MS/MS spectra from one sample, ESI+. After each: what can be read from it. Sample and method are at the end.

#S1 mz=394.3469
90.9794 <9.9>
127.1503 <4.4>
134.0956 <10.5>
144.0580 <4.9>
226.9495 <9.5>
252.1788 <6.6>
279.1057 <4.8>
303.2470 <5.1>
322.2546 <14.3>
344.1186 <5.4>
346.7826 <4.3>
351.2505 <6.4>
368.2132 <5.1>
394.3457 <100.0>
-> Ion formula probably C28H44N+. The call may need more than this one scan. RT = 9.5 min

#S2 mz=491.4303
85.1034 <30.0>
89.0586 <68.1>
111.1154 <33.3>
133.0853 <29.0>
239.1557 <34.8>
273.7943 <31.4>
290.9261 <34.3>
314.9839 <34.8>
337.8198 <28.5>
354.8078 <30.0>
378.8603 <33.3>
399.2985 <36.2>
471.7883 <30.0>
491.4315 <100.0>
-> Composition C28H59O6+; not identified further. This ion alone may not settle the call. Much of the strong signal is not assigned to this ion. RT = 8.9 min

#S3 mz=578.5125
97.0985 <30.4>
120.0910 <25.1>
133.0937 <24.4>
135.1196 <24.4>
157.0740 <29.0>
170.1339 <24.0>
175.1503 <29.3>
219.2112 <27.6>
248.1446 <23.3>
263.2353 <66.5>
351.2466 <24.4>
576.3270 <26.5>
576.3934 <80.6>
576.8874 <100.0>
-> Ion formula probably C36H68NO4+. This ion alone may not settle the call. Much of the strong signal is not assigned to this ion. RT = 9.1 min

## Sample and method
Study organism: Homo sapiens
Mass spectrometer: maXis
Material: personal beauty product
Method: UPLC-Q-TOF maXis positive mode
Project: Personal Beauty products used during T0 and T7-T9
